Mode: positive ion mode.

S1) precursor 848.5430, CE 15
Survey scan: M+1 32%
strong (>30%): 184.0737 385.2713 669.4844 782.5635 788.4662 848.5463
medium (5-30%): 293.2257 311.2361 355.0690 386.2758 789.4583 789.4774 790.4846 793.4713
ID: Unknown. Observed at 14.9 min.

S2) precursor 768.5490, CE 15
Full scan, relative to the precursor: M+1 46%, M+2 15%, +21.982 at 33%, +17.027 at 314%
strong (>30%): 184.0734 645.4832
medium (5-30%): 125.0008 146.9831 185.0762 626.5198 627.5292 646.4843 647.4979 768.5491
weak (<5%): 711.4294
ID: Best ion formula, uncertain: C43H79NO8P+. Likely class: Glycerophospholipids. Observed at 15.2 min.
Peak assignments: 125.0008 = C2H6O4P+; 146.9831 = C4H4O4P+; 184.0734 = C5H15NO4P+; 645.4832 = C36H70O7P+; 647.4979 = C36H72O7P+; 768.5491 = precursor

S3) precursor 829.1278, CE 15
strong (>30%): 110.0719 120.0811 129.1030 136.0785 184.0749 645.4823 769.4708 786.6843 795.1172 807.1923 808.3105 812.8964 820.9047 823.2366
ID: Not annotated. The spectrum may be mixed. Observed at 15.9 min.

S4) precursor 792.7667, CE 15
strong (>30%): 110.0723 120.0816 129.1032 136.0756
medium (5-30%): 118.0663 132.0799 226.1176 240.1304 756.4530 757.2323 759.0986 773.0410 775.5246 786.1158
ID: No annotation. The spectrum may be mixed. Observed at 15.9 min.

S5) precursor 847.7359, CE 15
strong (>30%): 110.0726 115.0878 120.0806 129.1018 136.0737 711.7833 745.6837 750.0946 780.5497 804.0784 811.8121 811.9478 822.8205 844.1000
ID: Unassigned. The spectrum may be mixed. Observed at 15.9 min.

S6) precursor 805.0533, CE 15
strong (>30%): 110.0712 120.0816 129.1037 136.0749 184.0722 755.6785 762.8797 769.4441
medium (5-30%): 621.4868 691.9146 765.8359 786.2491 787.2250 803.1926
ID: No confident match or formula. The spectrum may be mixed. Observed at 16.0 min.

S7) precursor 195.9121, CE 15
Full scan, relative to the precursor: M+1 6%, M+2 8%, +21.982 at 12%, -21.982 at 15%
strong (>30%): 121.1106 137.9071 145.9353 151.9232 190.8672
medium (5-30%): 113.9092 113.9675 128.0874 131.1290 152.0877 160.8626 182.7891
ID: Losses from the precursor: CO2 to 151.9232. Observed at 16.4 min.

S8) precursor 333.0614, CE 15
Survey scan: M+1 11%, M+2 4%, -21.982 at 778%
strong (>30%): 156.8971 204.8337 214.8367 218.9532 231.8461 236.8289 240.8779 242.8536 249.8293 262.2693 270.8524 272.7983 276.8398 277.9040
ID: Best ion formula, uncertain: C12H14N4NaO4S+. Another ion of the same compound would help confirm this. Much of the strong signal is not assigned to this ion. Observed at 17.3 min.

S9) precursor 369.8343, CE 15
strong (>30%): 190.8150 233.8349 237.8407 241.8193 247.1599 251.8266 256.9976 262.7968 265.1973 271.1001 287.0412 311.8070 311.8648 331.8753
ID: No confident match or formula. The spectrum may be mixed. Observed at 17.8 min.

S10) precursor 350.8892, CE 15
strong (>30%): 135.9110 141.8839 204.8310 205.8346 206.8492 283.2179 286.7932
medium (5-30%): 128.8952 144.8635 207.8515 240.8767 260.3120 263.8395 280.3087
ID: Losses from the precursor: C6H10O4 to 204.8310. The spectrum may be mixed. Observed at 18.6 min.

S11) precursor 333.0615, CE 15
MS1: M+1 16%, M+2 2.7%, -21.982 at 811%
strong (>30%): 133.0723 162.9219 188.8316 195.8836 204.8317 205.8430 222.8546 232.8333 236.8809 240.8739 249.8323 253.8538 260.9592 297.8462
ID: Best ion formula, uncertain: C12H14N4NaO4S+. Another ion of the same compound would help confirm this. Much of the strong signal is not assigned to this ion. Observed at 18.7 min.

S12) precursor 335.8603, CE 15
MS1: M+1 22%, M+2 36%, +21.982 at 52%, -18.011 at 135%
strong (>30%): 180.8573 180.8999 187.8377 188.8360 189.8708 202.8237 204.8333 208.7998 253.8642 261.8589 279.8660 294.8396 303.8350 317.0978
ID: Losses from the precursor: CH4O to 303.8350, C2H2O3 to 261.8589. Observed at 19.7 min.

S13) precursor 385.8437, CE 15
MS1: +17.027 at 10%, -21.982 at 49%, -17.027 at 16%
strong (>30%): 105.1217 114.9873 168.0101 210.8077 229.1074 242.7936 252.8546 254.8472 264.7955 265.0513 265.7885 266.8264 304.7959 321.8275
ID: Losses from the precursor: CH2O2 + H2O to 321.8275. Observed at 20.3 min.

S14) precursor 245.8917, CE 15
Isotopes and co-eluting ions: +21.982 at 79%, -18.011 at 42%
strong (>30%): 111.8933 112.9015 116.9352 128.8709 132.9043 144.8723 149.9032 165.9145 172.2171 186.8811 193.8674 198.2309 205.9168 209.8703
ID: Losses from the precursor: 2 H2O to 209.8703. Observed at 20.6 min.

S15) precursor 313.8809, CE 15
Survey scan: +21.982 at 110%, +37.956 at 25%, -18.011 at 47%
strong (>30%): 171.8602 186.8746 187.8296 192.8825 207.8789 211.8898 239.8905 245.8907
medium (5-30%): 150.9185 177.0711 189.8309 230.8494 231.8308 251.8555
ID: No annotation. Observed at 21.7 min.

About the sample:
Mass spectrometer: Waters SYNAPT G2-S
